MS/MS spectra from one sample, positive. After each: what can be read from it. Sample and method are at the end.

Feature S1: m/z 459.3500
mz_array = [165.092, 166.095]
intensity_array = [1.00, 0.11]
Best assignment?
Likely formula C29H46O4 ([M+H]+, ion C29H47O4+). Retention 463 s.
Fragment ions: 165.092 C10H13O2+

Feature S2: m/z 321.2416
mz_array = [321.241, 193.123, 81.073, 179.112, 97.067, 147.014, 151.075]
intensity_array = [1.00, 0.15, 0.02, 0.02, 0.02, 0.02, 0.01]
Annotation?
Ion formula C18H34NaO3+; adduct and structure open. This ion alone may not settle the call. Retention 475 s.

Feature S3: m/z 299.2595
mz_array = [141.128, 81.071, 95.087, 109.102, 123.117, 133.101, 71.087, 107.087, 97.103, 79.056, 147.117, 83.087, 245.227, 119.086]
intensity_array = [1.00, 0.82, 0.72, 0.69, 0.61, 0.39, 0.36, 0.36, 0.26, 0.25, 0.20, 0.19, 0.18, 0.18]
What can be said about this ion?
[M+H]+ of C18H34O3; best candidate, uncertain: 10-Oxooctadecanoic acid, CCCCCCCCC(=O)CCCCCCCCC(=O)O. Retention 475 s.
Chance of each structure for C18H34O3 [M+H]+: 10-Oxooctadecanoic acid, CCCCCCCCC(=O)CCCCCCCCC(=O)O 65%; other 35%
Fragment ions: 245.227 C18H29+ (loss of 3 H2O); 147.117 C11H15+ (loss of C7H20O3); 141.128 C9H17O+ (loss of C9H18O2); 133.101 C10H13+ (loss of C8H22O3); 123.117 C9H15+ (loss of C9H20O3); 119.086 C9H11+ (loss of C9H24O3); 109.102 C8H13+ (loss of C10H22O3); 107.087 C8H11+ (loss of C10H24O3); 97.103 C7H13+; 95.087 C7H11+; 83.087 C6H11+; 81.071 C6H9+; 79.056 C6H7+; 71.087 C5H11+

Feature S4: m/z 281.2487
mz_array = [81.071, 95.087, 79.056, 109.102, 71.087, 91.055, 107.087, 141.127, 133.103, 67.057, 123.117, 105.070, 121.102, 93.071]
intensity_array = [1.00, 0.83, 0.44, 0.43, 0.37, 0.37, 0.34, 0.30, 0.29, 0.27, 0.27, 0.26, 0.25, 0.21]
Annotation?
Tentatively the lipid FA 18:1;O (C18H34O3, [M+H-H2O]+). Retention 475 s.
Fragment ions: 141.127 C9H17O+ (loss of C9H16O); 133.103 C10H13+ (loss of C8H20O2); 123.117 C9H15+ (loss of C9H18O2); 121.102 C9H13+ (loss of C9H20O2); 109.102 C8H13+ (loss of C10H20O2); 107.087 C8H11+ (loss of C10H22O2); 105.070 C8H9+ (loss of C10H24O2); 95.087 C7H11+ (loss of C11H22O2); 93.071 C7H9+ (loss of C11H24O2); 91.055 C7H7+ (loss of C11H26O2); 81.071 C6H9+; 79.056 C6H7+; 71.087 C5H11+

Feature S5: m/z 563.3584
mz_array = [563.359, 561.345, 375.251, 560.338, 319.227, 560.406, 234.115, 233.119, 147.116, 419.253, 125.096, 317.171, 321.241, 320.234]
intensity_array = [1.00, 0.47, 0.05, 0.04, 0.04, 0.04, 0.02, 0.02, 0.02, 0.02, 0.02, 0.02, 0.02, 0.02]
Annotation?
Ion formula probably C30H52NaO8+. Retention 481 s.

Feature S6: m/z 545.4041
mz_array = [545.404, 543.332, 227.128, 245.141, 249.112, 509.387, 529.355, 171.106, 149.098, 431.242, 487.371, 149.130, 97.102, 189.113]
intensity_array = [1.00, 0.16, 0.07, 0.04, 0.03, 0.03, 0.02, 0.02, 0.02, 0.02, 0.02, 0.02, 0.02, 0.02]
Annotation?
Losses from the precursor: 2 H2O to 509.387. Low-mass fragments fit 97.102 C7H13+. No confident formula. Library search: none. Retention 489 s.

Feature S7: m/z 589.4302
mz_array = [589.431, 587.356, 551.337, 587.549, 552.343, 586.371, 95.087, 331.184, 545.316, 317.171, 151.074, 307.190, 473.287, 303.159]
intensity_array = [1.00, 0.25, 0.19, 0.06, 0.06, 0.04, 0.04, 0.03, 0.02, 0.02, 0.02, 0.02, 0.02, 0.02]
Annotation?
Low-mass fragments fit 95.087 C7H11+. No confident formula. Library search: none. Retention 490 s.

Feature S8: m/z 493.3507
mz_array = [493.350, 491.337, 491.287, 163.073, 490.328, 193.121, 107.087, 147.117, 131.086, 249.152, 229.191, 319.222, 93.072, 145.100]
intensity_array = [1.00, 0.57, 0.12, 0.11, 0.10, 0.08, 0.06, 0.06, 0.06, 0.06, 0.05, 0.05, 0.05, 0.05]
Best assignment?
Low-mass fragments fit 107.087 C8H11+, 93.072 C7H9+. Candidate ion formulas, none certain: C24H49N2O8+ (84% of fragment height). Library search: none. Retention 505 s.

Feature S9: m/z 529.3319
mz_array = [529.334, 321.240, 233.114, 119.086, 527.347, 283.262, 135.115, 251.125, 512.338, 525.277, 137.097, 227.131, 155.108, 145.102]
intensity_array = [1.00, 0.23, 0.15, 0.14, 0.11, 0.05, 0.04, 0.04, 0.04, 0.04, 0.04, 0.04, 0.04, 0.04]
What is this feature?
Candidate ion formulas, none certain: C26H50NaO9+ (77% of fragment height). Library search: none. Retention 526 s.

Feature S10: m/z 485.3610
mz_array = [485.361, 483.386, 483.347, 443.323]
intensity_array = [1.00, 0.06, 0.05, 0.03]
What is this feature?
Ion formula C29H50NaO4+; adduct and structure open. This ion alone may not settle the call. Retention 531 s.

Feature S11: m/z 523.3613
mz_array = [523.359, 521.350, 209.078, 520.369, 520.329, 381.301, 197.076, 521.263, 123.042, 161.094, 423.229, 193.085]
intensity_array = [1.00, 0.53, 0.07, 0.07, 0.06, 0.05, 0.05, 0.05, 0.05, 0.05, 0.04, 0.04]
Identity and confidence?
Ion formula probably C28H52NaO7+. This scan alone may not settle the call. Retention 549 s.

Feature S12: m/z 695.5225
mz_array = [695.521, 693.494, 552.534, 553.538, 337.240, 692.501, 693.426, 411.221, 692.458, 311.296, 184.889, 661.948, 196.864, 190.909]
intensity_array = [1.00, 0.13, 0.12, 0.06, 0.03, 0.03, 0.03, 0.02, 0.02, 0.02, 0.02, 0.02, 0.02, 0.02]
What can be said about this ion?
Ion formula C42H72NaO6+; adduct and structure open. This ion alone may not settle the call. Retention 608 s.

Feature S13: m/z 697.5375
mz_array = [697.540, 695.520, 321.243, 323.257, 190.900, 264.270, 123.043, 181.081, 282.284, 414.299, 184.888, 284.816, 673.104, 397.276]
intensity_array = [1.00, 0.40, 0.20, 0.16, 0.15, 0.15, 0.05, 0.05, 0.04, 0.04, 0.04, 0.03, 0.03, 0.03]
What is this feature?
Ion formula probably C42H74NaO6+. This scan alone may not settle the call. Retention 625 s.

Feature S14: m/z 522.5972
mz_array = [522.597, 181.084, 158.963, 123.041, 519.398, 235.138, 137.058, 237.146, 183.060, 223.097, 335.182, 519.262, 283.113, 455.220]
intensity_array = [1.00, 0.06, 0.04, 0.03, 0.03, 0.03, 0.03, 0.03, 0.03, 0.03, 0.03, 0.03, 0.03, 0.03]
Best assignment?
Ion formula probably C36H76N+. This scan alone may not settle the call. Retention 770 s.

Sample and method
Source: Homo sapiens
Instrument: maXis
Preparation in this study: C18 reversed-phase UPLC coupled to a Bruker Daltonics maXis Impact QTOF mass spectrometer for untargeted metabolomics.
Method: C18 RP-UPLC, Bruker maXis Impact
Study: ONR Fecal match - ONR Plasma match
Accession: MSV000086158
